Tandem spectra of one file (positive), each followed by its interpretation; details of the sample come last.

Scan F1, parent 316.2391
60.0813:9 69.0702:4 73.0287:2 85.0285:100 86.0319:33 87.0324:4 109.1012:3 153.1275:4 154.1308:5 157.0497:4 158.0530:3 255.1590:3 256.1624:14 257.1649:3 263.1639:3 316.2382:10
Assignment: Low-mass fragments fit 85.0285 C4H5O2+, 60.0813 C3H10N+. Often a marker: 85.0285 (the acylcarnitine marker); isomers are possible. RT = 3.7 min

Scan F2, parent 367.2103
81.0701:42[C6H9+] 85.0649:21[C5H9O+] 93.0700:28[C7H9+] 95.0856:36[C7H11+] 105.0701:24[C8H9+] 107.0856:30[C8H11+] 119.0857:23[C9H11+] 121.1012:26[C9H13+] 131.0856:24[C10H11+] 133.1013:24[C10H13+] 145.1011:27[C11H13+] 157.1013:25[C12H13+] 159.1169:22[C12H15+] 171.1172:22[C13H15+] 183.1166:22[C14H15+] 187.1121:21[C13H15O+] 201.1276:24[C14H17O+] 215.1069:26 217.1231:23[C14H17O2+] 229.1227:35 267.1745:30[C19H23O+] 271.1695:25[C18H23O2+ (loss of C2H8O4)] 285.1849:43[C19H25O2+ (loss of CH6O4)] 295.1690:71[C20H23O2+ (loss of H8O4)] 313.1790:89[C20H25O3+ (loss of 3 H2O)] 331.1906:100[C20H27O4+ (loss of 2 H2O)] 349.2009:37[C20H29O5+ (loss of H2O)] 367.2095:89[C20H31O6+ (precursor)]
Assignment: Best ion formula, uncertain: C20H31O6+. This scan alone may not settle the call. Confidence 0.88. RT = 3.7 min

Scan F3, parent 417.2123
55.0548:15[C4H7+] 67.0546:24[C5H7+] 69.0703:23[C5H9+] 79.0545:18[C6H7+] 81.0701:45[C6H9+] 87.0443:13[C4H7O2+] 93.0701:50[C7H9+] 95.0856:65[C7H11+] 97.0649:12[C6H9O+] 97.1013:12[C7H13+] 107.0857:41[C8H11+] 109.1014:36[C8H13+] 115.0391:14[C5H7O3+] 119.0856:17[C9H11+] 121.1013:87[C9H13+] 131.0856:19[C10H11+] 133.1012:14[C10H13+] 135.0805:17[C9H11O+] 135.1169:35[C10H15+] 145.1014:18[C11H13+] 149.0963:17[C10H13O+] 153.0912:15[C9H13O2+] 163.1484:45[C12H19+] 177.1640:100[C13H21+] 187.1483:55[C14H19+] 205.1590:63[C14H21O+] 223.1696:95[C14H23O2+] 241.1795:15[C14H25O3+]
Assignment: Best ion formula, uncertain: C20H33O9+. Confidence 0.63. RT = 3.7 min

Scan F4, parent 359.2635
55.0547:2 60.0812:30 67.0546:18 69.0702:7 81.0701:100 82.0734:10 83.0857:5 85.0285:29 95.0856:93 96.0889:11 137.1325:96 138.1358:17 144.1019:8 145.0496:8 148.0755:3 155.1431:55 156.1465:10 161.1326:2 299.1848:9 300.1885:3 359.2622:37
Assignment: Low-mass fragments fit 137.1325 C10H17+, 95.0856 C7H11+, 85.0285 C4H5O2+, 81.0701 C6H9+, 69.0702 C5H9+, 67.0546 C5H7+, 60.0812 C3H10N+. Often a marker: 85.0285 (the acylcarnitine marker); isomers are possible. RT = 3.7 min

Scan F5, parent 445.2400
55.0548:30[C4H7+] 67.0547:67[C5H7+] 69.0703:57[C5H9+] 79.0546:31[C6H7+] 81.0701:100[C6H9+] 83.0858:87[C6H11+] 93.0700:58[C7H9+] 95.0857:88[C7H11+] 107.0856:57[C8H11+] 109.1013:68[C8H13+] 111.0806:47[C7H11O+] 119.0857:31[C9H11+] 121.1013:76[C9H13+] 123.1170:48[C9H15+] 131.0857:26[C10H11+] 133.1013:35[C10H13+] 135.1170:68[C10H15+] 145.1014:28[C11H13+] 147.1170:29[C11H15+] 149.0964:24[C10H13O+] 149.1327:30[C11H17+] 163.1120:31[C11H15O+] 175.0966:38[C8H15O4+] 205.1954:37[C15H25+] 215.1799:37[C16H23+] 233.1902:51[C16H25O+] 251.2007:96[C16H27O2+] 409.2226:24
Assignment: Best ion formula, uncertain: C20H38NaO9+. Another ion of the same compound would help confirm this. Confidence 0.73. RT = 3.8 min

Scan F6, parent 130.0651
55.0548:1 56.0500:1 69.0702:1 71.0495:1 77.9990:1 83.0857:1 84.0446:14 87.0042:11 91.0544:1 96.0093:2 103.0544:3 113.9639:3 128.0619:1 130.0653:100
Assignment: Best ion formula, uncertain: C9H8N+. Possibly formed in the source. RT = 3.8 min

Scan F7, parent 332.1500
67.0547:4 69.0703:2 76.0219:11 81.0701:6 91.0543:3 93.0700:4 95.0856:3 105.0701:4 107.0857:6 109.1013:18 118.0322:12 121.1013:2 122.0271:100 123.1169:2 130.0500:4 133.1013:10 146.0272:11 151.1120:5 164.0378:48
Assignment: Low-mass fragments fit 133.1013 C10H13+, 109.1013 C8H13+, 107.0857 C8H11+, 81.0701 C6H9+. RT = 3.8 min

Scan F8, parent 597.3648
81.0701:13[C6H9+] 95.0856:20[C7H11+] 107.0856:15[C8H11+] 109.1013:11[C8H13+] 113.0961:12[C7H13O+] 119.0856:11[C9H11+] 121.1012:12[C9H13+] 126.0551:38 129.0910:27[C7H13O2+] 133.1012:11[C10H13+] 135.1169:15[C10H15+] 138.0550:20 145.1013:20[C11H13+] 147.1169:14[C11H15+] 159.1170:15[C12H15+] 161.1327:14[C12H17+] 180.1021:13 204.0869:34 213.1639:16[C16H21+] 215.1796:14[C16H23+] 227.1796:16[C17H23+] 239.1795:11[C18H23+] 241.1951:13[C18H25+] 253.1951:23[C19H25+] 323.2730:15[C24H35+] 349.2893:30 367.2999:35[C26H39O+] 385.3104:100[C26H41O2+]
Assignment: Best ion formula, uncertain: C32H53O10+. Likely class: Steroids and steroid derivatives. Confidence 0.81. RT = 3.8 min

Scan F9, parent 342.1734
60.0813:4[C3H10N+] 71.0859:4 85.0286:100[C4H5O2+] 86.0318:2 95.0855:2 119.0856:2 129.0005:2 144.1021:3 155.0890:2 161.1329:2 181.0683:23[C10H13OS+] 199.0789:51[C10H15O2S+] 200.0821:2 219.1745:4 220.1781:6 283.0997:31[C14H19O4S+ (loss of C3H9N)] 342.1737:35[C17H28NO4S+ (precursor)]
Assignment: Best ion formula, uncertain: C17H28NO4S+. Another ion of the same compound would help confirm this. Confidence 0.59. RT = 3.8 min

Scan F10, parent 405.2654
71.0495:13[C4H7O+] 81.0701:14[C6H9+] 93.0701:12[C7H9+] 95.0856:14[C7H11+] 97.0650:53[C6H9O+] 99.0442:29[C5H7O2+] 107.0857:12[C8H11+] 119.0857:12[C9H11+] 121.0649:11[C8H9O+] 121.1013:12[C9H13+] 122.0271:22 133.1013:12[C10H13+] 135.1170:12[C10H15+] 145.1013:14[C11H13+] 164.0378:21 183.1170:11[C14H15+] 209.1328:49[C16H17+] 227.1436:21[C16H19O+] 241.1588:17[C17H21O+] 268.1821:22[C19H24O+•] 293.1898:11[C21H25O+] 311.2002:13[C21H27O2+ (loss of C3H10O3)] 333.2214:33[C24H29O+ (loss of H8O4)] 351.2326:48[C24H31O2+ (loss of 3 H2O)] 369.2431:100[C24H33O3+ (loss of 2 H2O)] 370.2462:11 387.2544:11[C24H35O4+ (loss of H2O)] 405.2667:70[C24H37O5+ (precursor)]
Assignment: Tentatively 7alpha,12alpha-dihydroxy-3-oxochol-4-en-24-oate, CC(CCC(=O)O)C1CCC2C3C(O)CC4=CC(=O)CCC4(C)C3CC(O)C12C or a related isomer (C24H36O5, [M+H]+). Confidence 0.51. RT = 3.8 min.
Chance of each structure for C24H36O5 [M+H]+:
- 7alpha,12alpha-dihydroxy-3-oxochol-4-en-24-oate, CC(CCC(=O)O)C1CCC2C3C(O)CC4=CC(=O)CCC4(C)C3CC(O)C12C (36%)
- 3alpha,12alpha-Dihydroxy-6-oxo-5beta-chol-7-en-24-oic Acid, CC(CCC(=O)O)C1CCC2C3=CC(=O)C4CC(O)CCC4(C)C3CC(O)C21C (12%)
- something else (52%)

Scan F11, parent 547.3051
60.0813:22[C3H10N+] 67.0546:8[C5H7+] 69.0702:6[C5H9+] 76.0396:7[C2H6NO2+] 79.0545:5[C6H7+] 81.0701:15[C6H9+] 84.0446:13[C4H6NO+] 85.0286:97[C4H5O2+] 88.0395:8[C3H6NO2+] 92.0707:5[C3H10NO2+] 93.0700:8[C7H9+] 95.0857:11[C7H11+] 107.0856:8[C8H11+] 109.1014:5[C8H13+] 121.1013:10[C9H13+] 122.0271:37[C3H8NO2S+] 130.0500:68[C5H8NO3+] 130.0864:14[C6H12NO2+] 135.1169:6[C10H15+] 144.1020:16[C7H14NO2+] 145.0496:10[C6H9O4+] 146.0272:5[C5H8NO2S+] 163.1484:13[C12H19+] 164.0378:27[C5H10NO3S+] 205.1586:5[C14H21O+] 307.1901:20[C18H27O4+] 414.3006:33 547.3046:100[C26H47N2O8S+ (precursor)]
Assignment: C26H47N2O8S+; most likely C26H43NO8S as [M+NH4]+. No structure assigned. This scan alone may not settle the call. Confidence 0.85. RT = 3.8 min.
Chance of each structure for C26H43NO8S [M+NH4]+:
- CC(CCC(=O)NCC(=O)O)C1CCC2C3C(O)CC4CC(OS(=O)(=O)O)CCC4(C)C3CCC12C (17%)
- glycodeoxycholic acid 3-sulfate, CC(CCC(=O)NCC(=O)O)C1CCC2C3CCC4CC(OS(=O)(=O)O)CCC4(C)C3CC(O)C12C (4%)
- glycochenodeoxycholic acid 7-sulfate, CC(CCC(=O)NCC(=O)O)C1CCC2C3C(OS(=O)(=O)O)CC4CC(O)CCC4(C)C3CCC12C (3%)
- something else (76%)

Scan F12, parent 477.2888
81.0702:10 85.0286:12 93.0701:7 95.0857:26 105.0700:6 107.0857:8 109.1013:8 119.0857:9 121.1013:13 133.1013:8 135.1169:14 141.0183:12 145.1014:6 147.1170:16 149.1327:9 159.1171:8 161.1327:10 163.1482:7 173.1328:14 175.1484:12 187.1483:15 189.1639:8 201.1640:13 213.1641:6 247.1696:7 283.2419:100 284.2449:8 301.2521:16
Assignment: Low-mass fragments fit 173.1328 C13H17+, 163.1482 C12H19+, 161.1327 C12H17+, 159.1171 C12H15+, 149.1327 C11H17+, 147.1170 C11H15+, 145.1014 C11H13+, 135.1169 C10H15+, 133.1013 C10H13+, 121.1013 C9H13+, 119.0857 C9H11+, 109.1013 C8H13+, 107.0857 C8H11+, 105.0700 C8H9+, 95.0857 C7H11+, 93.0701 C7H9+, 85.0286 C4H5O2+, 81.0702 C6H9+. Tentative formulas, best first: C24H47O5P2+ (score 0.19, explains 100%); C24H45O7S+ (score 0.12, explains 100%). RT = 3.8 min

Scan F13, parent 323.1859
81.0701:32[C6H9+] 93.0700:33[C7H9+] 95.0856:32[C7H11+] 105.0700:20[C8H9+] 107.0856:26[C8H11+] 119.0857:25[C9H11+] 121.0649:21[C8H9O+] 121.1013:23[C9H13+] 130.0501:40 131.0856:22[C10H11+] 133.1013:24[C10H13+] 135.0805:28[C9H11O+] 135.1169:20[C10H15+] 145.1013:22[C11H13+] 147.0804:32[C10H11O+] 161.0963:21[C11H13O+] 167.0702:25[C9H11O3+] 177.1276:27[C12H17O+] 203.1068:29[C13H15O2+] 223.1487:27[C17H19+] 241.1589:40[C17H21O+ (loss of CH6O4)] 251.1432:24[C18H19O+ (loss of H8O4)] 259.1693:58[C17H23O2+ (loss of CH2O2 + H2O)] 269.1537:66[C18H21O2+ (loss of 3 H2O)] 277.1799:41[C17H25O3+ (loss of CH2O2)] 287.1636:100[C18H23O3+ (loss of 2 H2O)] 305.1746:100[C18H25O4+ (loss of H2O)] 323.1836:54[C18H27O5+ (precursor)]
Assignment: Composition C18H27O5+; not identified further. This scan alone may not settle the call. Confidence 0.96. RT = 3.8 min

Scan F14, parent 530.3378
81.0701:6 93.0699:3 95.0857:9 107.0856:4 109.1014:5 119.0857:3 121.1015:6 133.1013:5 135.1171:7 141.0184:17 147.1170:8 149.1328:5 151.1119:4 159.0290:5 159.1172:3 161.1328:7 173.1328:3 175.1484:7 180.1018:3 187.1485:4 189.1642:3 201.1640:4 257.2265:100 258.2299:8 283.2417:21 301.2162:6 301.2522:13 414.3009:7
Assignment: Low-mass fragments fit 161.1328 C12H17+, 147.1170 C11H15+, 135.1171 C10H15+, 121.1015 C9H13+, 109.1014 C8H13+, 95.0857 C7H11+, 81.0701 C6H9+. RT = 3.8 min

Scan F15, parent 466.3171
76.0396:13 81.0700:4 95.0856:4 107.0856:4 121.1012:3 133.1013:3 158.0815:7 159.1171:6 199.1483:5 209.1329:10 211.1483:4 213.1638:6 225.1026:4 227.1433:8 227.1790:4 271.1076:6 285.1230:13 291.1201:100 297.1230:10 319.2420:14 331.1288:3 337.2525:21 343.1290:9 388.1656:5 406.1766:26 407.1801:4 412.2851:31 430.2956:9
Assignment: Composition C26H44NO6+; not identified further. RT = 3.8 min

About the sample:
Source: Homo sapiens
Mass spectrometer: Q Exactive
Preparation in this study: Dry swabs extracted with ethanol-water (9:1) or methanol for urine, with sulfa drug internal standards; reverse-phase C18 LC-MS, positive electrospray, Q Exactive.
Sample metadata: clinical group: healthy; extract: methanol; material: urine; method: C18 positive ESI, Q Exactive
Title: Amerindians UrbanizationGradient
Accession: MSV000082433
